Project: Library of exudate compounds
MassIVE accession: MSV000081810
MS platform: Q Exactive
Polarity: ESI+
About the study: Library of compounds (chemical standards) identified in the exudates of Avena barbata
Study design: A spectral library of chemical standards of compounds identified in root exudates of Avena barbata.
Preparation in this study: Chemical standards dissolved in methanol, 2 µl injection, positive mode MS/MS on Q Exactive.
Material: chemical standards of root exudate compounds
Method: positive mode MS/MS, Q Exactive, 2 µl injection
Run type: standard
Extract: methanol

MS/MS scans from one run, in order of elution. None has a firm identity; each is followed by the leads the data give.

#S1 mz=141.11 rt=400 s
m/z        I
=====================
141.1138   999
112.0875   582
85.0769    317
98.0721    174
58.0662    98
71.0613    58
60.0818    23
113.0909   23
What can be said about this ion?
No confident match or formula.

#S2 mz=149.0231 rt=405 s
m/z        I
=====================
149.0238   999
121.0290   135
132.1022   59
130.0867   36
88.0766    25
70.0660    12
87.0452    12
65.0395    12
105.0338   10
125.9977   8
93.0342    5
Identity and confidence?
By mass alone: 70.0660 C4H8N+, 65.0395 C5H5+.

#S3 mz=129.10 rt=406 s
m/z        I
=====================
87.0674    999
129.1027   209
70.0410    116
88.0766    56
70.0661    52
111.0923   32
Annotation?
No annotation.

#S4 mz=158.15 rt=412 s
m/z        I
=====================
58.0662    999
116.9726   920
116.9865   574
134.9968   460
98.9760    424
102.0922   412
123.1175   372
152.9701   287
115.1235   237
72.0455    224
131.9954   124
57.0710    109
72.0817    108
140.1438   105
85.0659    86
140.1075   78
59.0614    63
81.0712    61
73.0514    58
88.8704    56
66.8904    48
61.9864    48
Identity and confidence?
No annotation.

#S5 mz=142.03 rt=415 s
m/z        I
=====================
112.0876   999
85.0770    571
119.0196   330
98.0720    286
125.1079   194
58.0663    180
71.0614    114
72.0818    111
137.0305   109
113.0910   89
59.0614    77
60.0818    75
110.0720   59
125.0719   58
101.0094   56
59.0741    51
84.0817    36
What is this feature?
Unknown.

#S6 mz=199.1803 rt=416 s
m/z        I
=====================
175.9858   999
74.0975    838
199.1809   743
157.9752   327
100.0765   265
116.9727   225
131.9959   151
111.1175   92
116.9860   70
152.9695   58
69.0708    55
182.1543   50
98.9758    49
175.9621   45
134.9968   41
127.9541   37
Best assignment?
By mass alone: 111.1175 C8H15+, 100.0765 C5H10NO+, 74.0975 C4H12N+, 69.0708 C5H9+.

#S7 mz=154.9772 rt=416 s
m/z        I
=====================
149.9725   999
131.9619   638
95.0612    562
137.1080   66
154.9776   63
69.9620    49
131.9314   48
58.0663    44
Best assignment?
Not annotated.

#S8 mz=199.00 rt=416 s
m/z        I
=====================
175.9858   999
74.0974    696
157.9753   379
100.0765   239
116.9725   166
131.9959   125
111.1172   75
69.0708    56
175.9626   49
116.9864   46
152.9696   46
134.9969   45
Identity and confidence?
Reads as metal adduct ion. Confidence 0.70.

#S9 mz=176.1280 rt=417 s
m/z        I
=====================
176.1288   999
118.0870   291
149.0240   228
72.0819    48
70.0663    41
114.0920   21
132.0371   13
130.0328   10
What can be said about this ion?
By mass alone: 118.0870 C5H12NO2+, 114.0920 C6H12NO+.

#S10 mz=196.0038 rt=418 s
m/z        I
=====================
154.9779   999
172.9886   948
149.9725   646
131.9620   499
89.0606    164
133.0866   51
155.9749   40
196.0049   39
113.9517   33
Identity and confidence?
Reads as inorganic or metal-containing ion. Confidence 0.80.

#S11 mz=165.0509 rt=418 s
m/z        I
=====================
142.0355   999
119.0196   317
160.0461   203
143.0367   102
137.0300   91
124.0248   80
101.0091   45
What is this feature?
Likely magnesium adduct ion: MgC6H9N2O2+. Confidence 0.94.

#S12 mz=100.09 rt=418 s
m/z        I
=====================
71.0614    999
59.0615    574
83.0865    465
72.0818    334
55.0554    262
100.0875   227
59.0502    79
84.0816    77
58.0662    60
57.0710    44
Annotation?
By mass alone: 83.0865 C6H11+.

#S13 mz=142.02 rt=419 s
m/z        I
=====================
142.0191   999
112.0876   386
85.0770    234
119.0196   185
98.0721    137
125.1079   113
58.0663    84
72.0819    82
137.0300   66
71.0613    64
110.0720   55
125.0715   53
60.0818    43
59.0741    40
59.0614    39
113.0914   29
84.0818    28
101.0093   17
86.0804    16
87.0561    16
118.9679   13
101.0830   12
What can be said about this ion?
No confident match or formula.

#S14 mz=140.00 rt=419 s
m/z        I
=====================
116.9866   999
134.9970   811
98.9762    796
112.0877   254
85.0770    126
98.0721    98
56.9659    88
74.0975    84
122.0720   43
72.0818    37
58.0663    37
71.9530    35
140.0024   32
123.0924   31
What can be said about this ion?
Reads as inorganic or metal-containing ion. Confidence 0.80.

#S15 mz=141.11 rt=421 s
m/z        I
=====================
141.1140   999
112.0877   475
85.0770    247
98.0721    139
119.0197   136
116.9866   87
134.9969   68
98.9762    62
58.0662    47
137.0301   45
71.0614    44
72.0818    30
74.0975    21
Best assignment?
Unknown.

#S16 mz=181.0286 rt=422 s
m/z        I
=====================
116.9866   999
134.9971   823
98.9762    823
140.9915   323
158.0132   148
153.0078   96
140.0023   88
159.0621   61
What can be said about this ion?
Likely calcium adduct ion: CaC6H9N2O2+. Confidence 0.89.

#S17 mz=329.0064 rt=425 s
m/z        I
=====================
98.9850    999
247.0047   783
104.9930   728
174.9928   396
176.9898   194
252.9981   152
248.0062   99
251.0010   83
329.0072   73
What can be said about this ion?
No confident match or formula.

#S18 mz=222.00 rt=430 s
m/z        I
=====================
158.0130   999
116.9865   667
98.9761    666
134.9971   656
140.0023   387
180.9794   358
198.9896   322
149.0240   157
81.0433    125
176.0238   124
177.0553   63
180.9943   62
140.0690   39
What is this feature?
Reads as metal adduct ion. Confidence 0.60.

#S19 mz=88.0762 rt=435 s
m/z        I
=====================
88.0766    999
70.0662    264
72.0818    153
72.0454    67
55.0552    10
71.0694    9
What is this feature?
By mass alone: 72.0818 C4H10N+, 72.0454 C3H6NO+.
